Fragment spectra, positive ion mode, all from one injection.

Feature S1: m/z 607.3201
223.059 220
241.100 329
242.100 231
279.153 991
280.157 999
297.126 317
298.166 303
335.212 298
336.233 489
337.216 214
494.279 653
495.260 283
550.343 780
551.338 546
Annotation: Ion formula probably C33H51O6P2+. The selected precursor is its M+2 isotope peak. It comes off at 20.6 min.

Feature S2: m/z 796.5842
184.050 999
612.607 93 C42H78NO+ (C3H5O7P lost)
613.580 32
654.663 35
735.680 66
736.634 570
737.612 183
Annotation: Ion formula probably C45H83NO8P+. Class: Glycerophospholipids. This scan alone may not settle the call. Confidence 0.81. It comes off at 20.3 min.

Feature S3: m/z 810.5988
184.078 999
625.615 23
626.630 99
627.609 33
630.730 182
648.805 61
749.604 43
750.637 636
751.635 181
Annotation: Ion formula probably C46H85NO8P+. Some main peaks are unassigned, so the spectrum may be mixed. It comes off at 21.1 min.

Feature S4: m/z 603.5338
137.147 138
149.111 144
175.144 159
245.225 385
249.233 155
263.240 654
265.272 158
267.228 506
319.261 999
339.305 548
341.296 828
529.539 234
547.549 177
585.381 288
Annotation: Ion formula probably C39H71O4+. It comes off at 21.6 min.

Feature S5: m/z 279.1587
93.077 23
95.085 30
109.101 42 C8H13+ (C8H10O4 lost)
121.100 36
123.117 38
137.096 84 C9H13O+ (C7H10O3 lost)
146.087 27
149.023 999 C8H5O3+ (C8H18O lost)
151.114 30
158.075 24
164.900 25
261.111 45
261.184 33
279.157 172 C16H23O4+ (precursor)
Annotation: [M+H]+ of C16H22O4; a weak lead is Dibutyl phthalate, CCCCOC(=O)c1ccccc1C(=O)OCCCC or something close to it. Class: Benzene and substituted derivatives. Confidence 0.51. It comes off at 20.2 min.
Candidates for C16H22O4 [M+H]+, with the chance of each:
- Dibutyl phthalate, CCCCOC(=O)c1ccccc1C(=O)OCCCC 0.51
- Diisobutyl phthalate, CC(C)COC(=O)c1ccccc1C(=O)OCC(C)C 0.07
- MEHP, CCCCC(CC)COC(=O)c1ccccc1C(=O)O 0.05
- other 0.37

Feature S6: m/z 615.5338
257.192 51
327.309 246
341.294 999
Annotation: Ion formula probably C40H71O4+. This scan alone may not settle the call. Some main peaks are unassigned, so the spectrum may be mixed. It comes off at 21.6 min.

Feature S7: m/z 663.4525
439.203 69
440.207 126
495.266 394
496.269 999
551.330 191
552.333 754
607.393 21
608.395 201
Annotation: Likely Tris(2,4-di-tert-butylphenyl)phosphate, CC(C)(C)c1ccc(OP(=O)(Oc2ccc(C(C)(C)C)cc2C(C)(C)C)Oc2ccc(C(C)(C)C)cc2C(C)(C)C)c(C(C)(C)C)c1 (C42H63O4P, [M+H]+). It comes off at 21.5 min.

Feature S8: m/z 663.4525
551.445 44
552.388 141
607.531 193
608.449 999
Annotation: Ion formula C42H64O4P+; adduct and structure open. This scan alone may not settle the call. Some main peaks are unassigned, so the spectrum may be mixed. It comes off at 21.5 min.

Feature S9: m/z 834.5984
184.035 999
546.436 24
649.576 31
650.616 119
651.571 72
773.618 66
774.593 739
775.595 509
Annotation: Ion formula C48H85NO8P+; adduct and structure open. This scan alone may not settle the call. It comes off at 20.2 min.

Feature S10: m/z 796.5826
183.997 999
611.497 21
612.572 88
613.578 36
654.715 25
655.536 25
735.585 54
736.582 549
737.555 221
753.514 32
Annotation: Ion formula probably C45H83NO8P+. This scan alone may not settle the call. Some main peaks are unassigned, so the spectrum may be mixed. It comes off at 20.1 min.

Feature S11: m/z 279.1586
109.064 30
109.101 41 C8H13+ (C8H10O4 lost)
113.155 30
123.079 36
137.097 46 C9H13O+ (C7H10O3 lost)
149.023 999 C8H5O3+ (C8H18O lost)
151.148 29
192.234 28
204.011 30
219.141 30
221.156 32
279.157 174 C16H23O4+ (precursor)
Annotation: [M+H]+ of C16H22O4; a weak lead is Dibutyl phthalate, CCCCOC(=O)c1ccccc1C(=O)OCCCC or something close to it. Class: Benzene and substituted derivatives. Confidence 0.51. It comes off at 21.5 min.
Candidates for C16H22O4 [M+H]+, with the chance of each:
- Dibutyl phthalate, CCCCOC(=O)c1ccccc1C(=O)OCCCC 0.51
- Diisobutyl phthalate, CC(C)COC(=O)c1ccccc1C(=O)OCC(C)C 0.07
- MEHP, CCCCC(CC)COC(=O)c1ccccc1C(=O)O 0.05
- other 0.37

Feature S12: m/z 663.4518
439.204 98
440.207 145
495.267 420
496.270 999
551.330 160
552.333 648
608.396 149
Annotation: Likely Tris(2,4-di-tert-butylphenyl)phosphate, CC(C)(C)c1ccc(OP(=O)(Oc2ccc(C(C)(C)C)cc2C(C)(C)C)Oc2ccc(C(C)(C)C)cc2C(C)(C)C)c(C(C)(C)C)c1 (C42H63O4P, [M+H]+). It comes off at 21.3 min.

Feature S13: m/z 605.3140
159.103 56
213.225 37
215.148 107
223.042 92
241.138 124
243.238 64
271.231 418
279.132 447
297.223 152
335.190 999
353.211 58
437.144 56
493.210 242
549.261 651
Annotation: Ion formula C33H51O6P2+; adduct and structure open. This scan alone may not settle the call. It comes off at 20.5 min.

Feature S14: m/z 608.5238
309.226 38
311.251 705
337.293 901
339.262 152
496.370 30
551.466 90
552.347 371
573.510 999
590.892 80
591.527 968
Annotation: A weak lead: Cer 37:3;O4, C37H69NO5, [M+H]+. It comes off at 21.5 min.

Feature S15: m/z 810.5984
184.065 999
626.649 59
627.665 22
749.622 39
750.598 391
751.590 107 C44H82NO6P+•
Annotation: Likely the lipid PC 38:4 (C46H84NO8P, [M+H]+). Confidence 0.77. It comes off at 21.0 min.

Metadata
Organism or sample type: Homo sapiens
Instrument: LTQ Orbitrap Velos
Sample: time: 72 h; method: lipidomics LC-MS/MS positive mode, LTQ Orbitrap Velos; extract: chloroform/methanol lipid phase (MPLEx); treatment: mock infection (no virus); material: hepatocarcinoma cell line cells
Study: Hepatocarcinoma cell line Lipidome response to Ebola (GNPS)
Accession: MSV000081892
